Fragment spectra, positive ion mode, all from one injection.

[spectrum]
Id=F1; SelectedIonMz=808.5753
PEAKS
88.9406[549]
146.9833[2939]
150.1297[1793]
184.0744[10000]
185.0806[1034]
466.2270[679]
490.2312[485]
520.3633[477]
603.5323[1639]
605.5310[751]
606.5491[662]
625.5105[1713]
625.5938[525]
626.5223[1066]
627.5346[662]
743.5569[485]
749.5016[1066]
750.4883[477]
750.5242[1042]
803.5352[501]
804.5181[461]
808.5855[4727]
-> Best ion formula, uncertain: C45H80N2O8P+. Retention time: 49.6 min.

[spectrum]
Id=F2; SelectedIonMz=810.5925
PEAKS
146.9828[1882] (C4H4O4P+)
147.9841[481]
150.0349[370]
150.1265[1548] (C10H16N+)
184.0729[10000] (C5H15NO4P+)
207.9944[880]
466.2480[463]
488.8276[387]
603.5231[868]
605.5409[499]
625.5139[1508]
626.5031[463]
627.5217[821]
628.5008[522]
628.5526[417]
749.5082[528]
750.5198[417]
751.5596[387]
756.5364[387]
763.7893[352]
808.5840[3743]
810.6030[2181] (precursor)
-> Likely the lipid PC 38:4 (C46H84NO8P, [M+H]+). Retention time: 49.8 min.

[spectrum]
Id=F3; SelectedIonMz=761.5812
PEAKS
91.0569[465]
120.9631[571]
124.9969[522] (C4HN2O3+)
146.9823[824]
166.0672[367]
184.0732[10000] (C5H15NO4P+)
185.0799[865] (C9H13O4+)
359.2302[424]
524.5027[408] (C33H66NO3+)
552.5022[367]
553.4992[400]
574.5081[636]
575.4796[587] (C33H68O5P+)
619.4732[734] (C34H68O7P+)
625.5456[734]
728.5295[490]
757.5600[1648]
758.4417[530]
758.5864[1109]
759.5550[318]
759.6027[1125]
761.5892[1868] (precursor)
-> Best ion formula, uncertain: C41H82N2O8P+. Retention time: 50.0 min.

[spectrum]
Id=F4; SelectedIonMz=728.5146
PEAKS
146.9825[10000]
164.9897[859]
184.0713[2318]
239.2370[759] (C16H31O+)
337.2788[759]
392.2960[1199]
413.2043[879] (C19H35NaO6P+)
441.2375[779] (C21H39NaO6P+)
523.4747[2847]
524.4732[2128]
545.4515[2637]
546.4730[1389]
666.4726[759]
669.4468[1638] (C35H67NaO8P+ loss of C3H9N)
670.4276[769]
685.4392[3997]
686.4386[2158]
687.4570[869]
688.4481[789]
706.5393[809]
725.4797[799]
728.5214[9053] (precursor)
-> Best ion formula, uncertain: C38H76NNaO8P+. Retention time: 50.2 min.

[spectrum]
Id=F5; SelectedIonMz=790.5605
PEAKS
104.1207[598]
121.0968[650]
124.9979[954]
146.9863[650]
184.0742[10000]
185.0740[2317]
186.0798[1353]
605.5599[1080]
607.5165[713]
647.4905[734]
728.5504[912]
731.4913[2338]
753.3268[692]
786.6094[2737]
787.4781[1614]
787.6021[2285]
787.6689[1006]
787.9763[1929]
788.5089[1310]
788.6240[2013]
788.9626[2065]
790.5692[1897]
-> A weak lead: PC 34:2;O2, C42H80NO10P, [M+H]+. Retention time: 50.3 min.

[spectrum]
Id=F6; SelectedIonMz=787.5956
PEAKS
102.8845[458]
104.0454[489]
122.0975[776] (C8H12N+)
124.0847[730]
146.9817[1071]
184.0744[10000]
185.0743[575]
389.3408[450]
431.2210[536]
535.5021[481]
605.5466[753]
607.5065[645]
649.5007[575]
651.5391[528]
732.5378[458]
782.6000[551]
783.5620[1118]
784.5833[1622]
784.6268[559]
785.5676[598]
785.6285[776]
787.5981[2461] (precursor)
-> Best ion formula, uncertain: C43H84N2O8P+. Retention time: 50.9 min.

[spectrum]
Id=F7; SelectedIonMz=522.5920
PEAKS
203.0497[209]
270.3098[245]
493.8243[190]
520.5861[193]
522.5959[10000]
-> Best ion formula, uncertain: C36H76N+. A better scan would help confirm this. Retention time: 51.2 min.

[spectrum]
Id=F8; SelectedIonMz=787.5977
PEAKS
122.0972[1206] (C8H12N+)
123.0880[496]
130.1577[486] (C8H20N+)
146.9809[1809]
164.9897[652]
184.0732[10000] (C5H15NO4P+)
185.0753[1129]
186.0766[924]
361.3241[574]
599.4863[555]
601.5212[584]
607.5059[739]
699.4606[486]
699.9557[603]
732.4871[788]
733.5238[584]
757.5445[623] (C41H78N2O8P+ loss of C2H6)
783.5840[1313]
784.1748[1129]
784.5974[1060]
784.6907[515]
785.5810[1099]
-> Best ion formula, uncertain: C43H84N2O8P+. Retention time: 51.4 min.

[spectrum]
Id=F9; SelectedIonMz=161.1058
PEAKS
108.0125[2018]
121.0902[2385]
123.1107[1957]
130.0669[1804] (C9H8N+ loss of CH5N)
130.0896[1865]
131.0620[1743] (C8H7N2+ loss of C2H6)
133.0978[1926]
134.0970[9175] (C9H12N+ loss of HCN)
135.1044[5840]
145.0737[2998]
146.0833[9297]
147.0884[2263]
148.1107[2416]
149.1224[6577]
159.0977[1376]
161.1058[10000] (precursor)
-> Ion C10H13N2+, likely [M+H]+ of C10H12N2; structure open. Retention time: 51.5 min.

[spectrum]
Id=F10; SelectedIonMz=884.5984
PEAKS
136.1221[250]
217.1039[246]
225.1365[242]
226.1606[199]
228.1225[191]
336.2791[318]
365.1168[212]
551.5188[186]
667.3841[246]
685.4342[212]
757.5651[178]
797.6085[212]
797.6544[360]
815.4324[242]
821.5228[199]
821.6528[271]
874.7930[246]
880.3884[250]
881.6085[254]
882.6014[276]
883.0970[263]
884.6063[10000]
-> Best ion formula, uncertain: C46H87NNaO13+. Another ion of the same compound would help confirm this. Retention time: 51.8 min.

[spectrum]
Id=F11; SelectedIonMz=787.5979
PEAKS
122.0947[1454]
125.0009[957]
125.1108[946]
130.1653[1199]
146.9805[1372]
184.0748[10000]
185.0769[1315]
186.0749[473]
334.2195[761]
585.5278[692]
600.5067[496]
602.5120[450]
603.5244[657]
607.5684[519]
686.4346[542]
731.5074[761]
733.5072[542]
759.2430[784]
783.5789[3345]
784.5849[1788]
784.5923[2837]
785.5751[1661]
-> Best ion formula, uncertain: C43H84N2O8P+. Retention time: 51.9 min.

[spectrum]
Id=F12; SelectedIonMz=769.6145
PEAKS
108.0814[1688] (C7H10N+)
109.0769[1169]
111.0887[909]
120.9637[853]
124.9994[779]
146.9832[1698] (C4H4O4P+)
164.0110[1307] (C4H7NO4P+)
175.1500[881] (C13H19+)
184.0748[10000]
185.0744[2198]
341.3089[751]
465.3895[612]
493.4182[649]
563.5128[770]
627.5278[630]
633.4917[760] (C34H70N2O6P+)
731.4767[723]
766.5450[992]
767.0268[612]
767.4666[1076]
767.5498[983]
769.6213[3979] (precursor)
-> Best ion formula, uncertain: C44H86N2O6P+. Retention time: 52.0 min.

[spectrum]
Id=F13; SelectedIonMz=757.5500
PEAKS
62.0652[601]
125.0014[498] (C2H6O4P+)
146.9820[845]
184.0733[10000] (C5H15NO4P+)
185.0822[883]
337.2391[685]
364.2667[667]
431.2914[573]
441.2465[732]
551.5045[939]
552.4923[826]
573.4778[667]
574.4885[648]
685.4440[1024]
686.3885[573]
686.4330[441]
713.4016[610]
728.5342[498]
732.7437[545]
754.5441[507]
755.5665[451]
757.5577[2028] (precursor)
-> Best ion formula, uncertain: C41H78N2O8P+. Retention time: 52.1 min.

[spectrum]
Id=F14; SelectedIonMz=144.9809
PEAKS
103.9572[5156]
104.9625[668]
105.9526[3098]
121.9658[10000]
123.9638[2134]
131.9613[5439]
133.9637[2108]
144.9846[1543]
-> Likely inorganic or metal-containing ion. Retention time: 52.2 min.

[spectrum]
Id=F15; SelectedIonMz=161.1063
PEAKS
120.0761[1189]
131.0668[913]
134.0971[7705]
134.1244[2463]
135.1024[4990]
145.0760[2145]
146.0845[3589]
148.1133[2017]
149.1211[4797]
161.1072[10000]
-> Ion C10H13N2+, likely [M+H]+ of C10H12N2; structure open. Retention time: 52.4 min.

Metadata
Source: Homo sapiens
Acquired on: maXis
Study design: Metabolomics of human cystic fibrosis lung tissue samples analysed by mass spectrometry.
Sample: material: lung tissue; clinical group: cystic fibrosis; method: maXis instrument
Title: CysticFibrosis LungTissue
MassIVE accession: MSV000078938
